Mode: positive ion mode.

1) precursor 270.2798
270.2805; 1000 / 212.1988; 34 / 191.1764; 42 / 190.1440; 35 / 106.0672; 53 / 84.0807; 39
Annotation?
Ion formula C17H36NO+; adduct and structure open. A better scan would help confirm this. Elutes at 487 s.

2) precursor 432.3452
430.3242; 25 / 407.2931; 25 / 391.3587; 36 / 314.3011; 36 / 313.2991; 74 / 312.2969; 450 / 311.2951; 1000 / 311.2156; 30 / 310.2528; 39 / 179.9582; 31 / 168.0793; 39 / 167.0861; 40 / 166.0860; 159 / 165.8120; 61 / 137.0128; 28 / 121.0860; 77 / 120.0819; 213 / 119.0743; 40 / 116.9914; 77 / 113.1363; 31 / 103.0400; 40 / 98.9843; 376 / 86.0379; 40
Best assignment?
Ion formula C27H46NO3+; adduct and structure open. A better scan would help confirm this. Elutes at 481 s.
Peak formulas, by exact mass: 311.2951 = C20H39O2+ (loss of C7H7NO) | 167.0861 = C13H11+ | 166.0860 = C9H12NO2+ | 103.0400 = C4H7O3+

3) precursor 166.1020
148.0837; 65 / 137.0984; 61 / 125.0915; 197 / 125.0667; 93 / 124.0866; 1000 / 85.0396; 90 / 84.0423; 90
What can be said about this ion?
Not annotated. Elutes at 492 s.

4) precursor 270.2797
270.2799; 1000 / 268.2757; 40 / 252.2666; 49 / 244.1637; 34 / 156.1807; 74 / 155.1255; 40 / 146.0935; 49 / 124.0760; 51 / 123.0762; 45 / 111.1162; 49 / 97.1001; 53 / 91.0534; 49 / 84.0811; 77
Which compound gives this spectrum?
Ion formula C17H36NO+; adduct and structure open. Elutes at 486 s.

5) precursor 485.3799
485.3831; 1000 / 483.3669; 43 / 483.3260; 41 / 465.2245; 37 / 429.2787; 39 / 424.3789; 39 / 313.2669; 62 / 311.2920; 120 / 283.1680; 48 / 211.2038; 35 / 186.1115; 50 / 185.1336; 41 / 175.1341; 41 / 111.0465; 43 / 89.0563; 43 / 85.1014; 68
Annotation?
Tentative composition C28H53O6+. A better scan would help confirm this. Elutes at 475 s.

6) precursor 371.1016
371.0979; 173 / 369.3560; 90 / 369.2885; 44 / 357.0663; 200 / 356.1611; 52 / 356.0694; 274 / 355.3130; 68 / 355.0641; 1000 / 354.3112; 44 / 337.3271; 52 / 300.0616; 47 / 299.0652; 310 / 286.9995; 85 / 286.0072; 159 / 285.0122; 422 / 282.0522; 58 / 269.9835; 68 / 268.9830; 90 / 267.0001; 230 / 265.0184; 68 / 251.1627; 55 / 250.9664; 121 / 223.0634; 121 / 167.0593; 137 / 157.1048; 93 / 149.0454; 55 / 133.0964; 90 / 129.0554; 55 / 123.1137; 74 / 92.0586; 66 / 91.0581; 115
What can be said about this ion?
Likely siloxane background ion. Elutes at 486 s.

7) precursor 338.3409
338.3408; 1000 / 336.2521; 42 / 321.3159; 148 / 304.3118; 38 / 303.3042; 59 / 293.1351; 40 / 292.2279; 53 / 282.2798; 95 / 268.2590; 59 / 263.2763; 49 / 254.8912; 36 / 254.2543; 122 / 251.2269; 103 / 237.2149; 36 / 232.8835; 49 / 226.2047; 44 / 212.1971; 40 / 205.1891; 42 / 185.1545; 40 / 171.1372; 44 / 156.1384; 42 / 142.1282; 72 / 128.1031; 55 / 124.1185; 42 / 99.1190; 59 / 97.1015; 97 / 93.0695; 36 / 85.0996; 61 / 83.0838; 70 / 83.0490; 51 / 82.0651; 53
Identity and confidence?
Tentative composition C22H44NO+. Elutes at 498 s.

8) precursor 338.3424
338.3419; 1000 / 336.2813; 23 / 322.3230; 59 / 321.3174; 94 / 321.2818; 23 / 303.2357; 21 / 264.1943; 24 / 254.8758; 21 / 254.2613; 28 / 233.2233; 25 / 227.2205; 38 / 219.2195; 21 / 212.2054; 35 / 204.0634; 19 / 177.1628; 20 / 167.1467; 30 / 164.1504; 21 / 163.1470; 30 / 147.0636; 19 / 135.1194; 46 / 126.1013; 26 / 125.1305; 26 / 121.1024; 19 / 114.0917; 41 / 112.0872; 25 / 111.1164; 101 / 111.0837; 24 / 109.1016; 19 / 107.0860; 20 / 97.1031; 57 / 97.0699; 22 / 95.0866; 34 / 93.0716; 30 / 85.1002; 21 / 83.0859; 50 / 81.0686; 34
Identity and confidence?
Ion formula C22H44NO+; adduct and structure open. Elutes at 499 s.

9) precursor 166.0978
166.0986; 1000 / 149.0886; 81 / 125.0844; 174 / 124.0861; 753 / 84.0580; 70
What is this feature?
Ion C8H12N3O+, likely [M+H]+ of C8H11N3O; structure open. A better scan would help confirm this. Elutes at 494 s.
Structure candidates for C8H11N3O [M+H]+, most likely first: N-(2,5-dimethylpyrimidin-4-yl)acetamide, CC(=O)Nc1nc(C)ncc1C (in silico), p=6% | CC(=O)Nc1cnc(C)nc1C (in silico), p=3% | CC(=O)Nc1nc(C)cnc1C (in silico), p=3% | not listed, p=88%
Peak formulas, by exact mass: 166.0986 = C8H12N3O+ precursor | 124.0861 = C6H10N3+ (loss of C2H2O)

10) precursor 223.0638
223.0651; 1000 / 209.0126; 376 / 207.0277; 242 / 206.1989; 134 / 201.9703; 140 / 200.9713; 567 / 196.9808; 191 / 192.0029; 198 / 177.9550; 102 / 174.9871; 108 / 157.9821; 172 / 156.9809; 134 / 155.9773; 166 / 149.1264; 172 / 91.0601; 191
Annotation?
Tentative composition C9H19S3+. A better scan would help confirm this. Some main peaks are unassigned, so the spectrum may be mixed. Elutes at 488 s.

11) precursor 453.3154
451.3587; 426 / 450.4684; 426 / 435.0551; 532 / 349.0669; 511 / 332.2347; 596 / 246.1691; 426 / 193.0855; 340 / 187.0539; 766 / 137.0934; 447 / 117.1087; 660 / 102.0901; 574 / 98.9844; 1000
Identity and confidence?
Tentative composition C24H46NaO6+. A better scan would help confirm this. Elutes at 479 s.

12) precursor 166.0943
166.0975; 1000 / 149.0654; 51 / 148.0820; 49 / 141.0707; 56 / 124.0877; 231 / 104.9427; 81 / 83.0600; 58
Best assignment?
Fragments with one fitting formula: 83.0600 C4H7N2+. Elutes at 490 s.

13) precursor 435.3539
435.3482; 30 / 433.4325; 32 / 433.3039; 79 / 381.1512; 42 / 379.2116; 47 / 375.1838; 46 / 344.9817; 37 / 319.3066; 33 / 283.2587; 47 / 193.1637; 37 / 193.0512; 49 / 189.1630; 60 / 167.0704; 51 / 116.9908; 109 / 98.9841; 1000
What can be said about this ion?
Tentative composition C24H48N2NaO3+. A better scan would help confirm this. Elutes at 477 s.
Structure candidates for C24H48N2O3 [M+Na]+, most likely first: 2-amino-6-(octadecanoylamino)hexanoic acid, CCCCCCCCCCCCCCCCCC(=O)NCCCCC(N)C(=O)O, p=34% | not listed, p=66%
Peak formulas, by exact mass: 189.1630 = C14H21+ | 167.0704 = C9H11O3+

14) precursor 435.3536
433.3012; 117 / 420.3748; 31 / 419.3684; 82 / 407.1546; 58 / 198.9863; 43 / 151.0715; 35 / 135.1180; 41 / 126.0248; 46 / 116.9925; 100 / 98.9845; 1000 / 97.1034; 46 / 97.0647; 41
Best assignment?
Tentative composition C24H48N2NaO3+. A better scan would help confirm this. Elutes at 475 s.
Structure candidates for C24H48N2O3 [M+Na]+, most likely first: 2-amino-6-(octadecanoylamino)hexanoic acid, CCCCCCCCCCCCCCCCCC(=O)NCCCCC(N)C(=O)O, p=34% | not listed, p=66%
Peak formulas, by exact mass: 97.0647 = C6H9O+

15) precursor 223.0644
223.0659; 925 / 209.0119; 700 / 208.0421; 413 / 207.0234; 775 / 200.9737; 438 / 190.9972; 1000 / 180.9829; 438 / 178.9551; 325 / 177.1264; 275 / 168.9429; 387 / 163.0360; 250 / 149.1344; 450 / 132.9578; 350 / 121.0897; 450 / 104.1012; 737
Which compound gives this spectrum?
Tentative composition C9H19S3+. A better scan would help confirm this. Some main peaks are unassigned, so the spectrum may be mixed. Elutes at 487 s.

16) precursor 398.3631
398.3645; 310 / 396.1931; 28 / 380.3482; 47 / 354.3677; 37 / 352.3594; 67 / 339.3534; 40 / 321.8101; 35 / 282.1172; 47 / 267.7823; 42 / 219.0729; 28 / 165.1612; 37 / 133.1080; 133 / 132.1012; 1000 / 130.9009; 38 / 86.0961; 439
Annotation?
[M+H]+ of C24H47NO3; a weak lead is 4-methyl-2-(octadecanoylamino)pentanoic acid, CCCCCCCCCCCCCCCCCC(=O)NC(CC(C)C)C(=O)O or something close to it. A better scan would help confirm this. Elutes at 481 s.
Structure candidates for C24H47NO3 [M+H]+, most likely first: 4-methyl-2-(octadecanoylamino)pentanoic acid, CCCCCCCCCCCCCCCCCC(=O)NC(CC(C)C)C(=O)O, p=18% | not listed, p=82%
Peak formulas, by exact mass: 398.3645 = C24H48NO3+ precursor | 352.3594 = C23H46NO+ (loss of CH2O2) | 132.1012 = C6H14NO2+ | 86.0961 = C5H12N+

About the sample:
Source: Homo sapiens
Mass spectrometer: maXis
Study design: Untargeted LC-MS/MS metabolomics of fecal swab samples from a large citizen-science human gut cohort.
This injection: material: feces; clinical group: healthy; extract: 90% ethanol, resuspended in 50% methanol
Study: AmericanGut3K dataset
Repository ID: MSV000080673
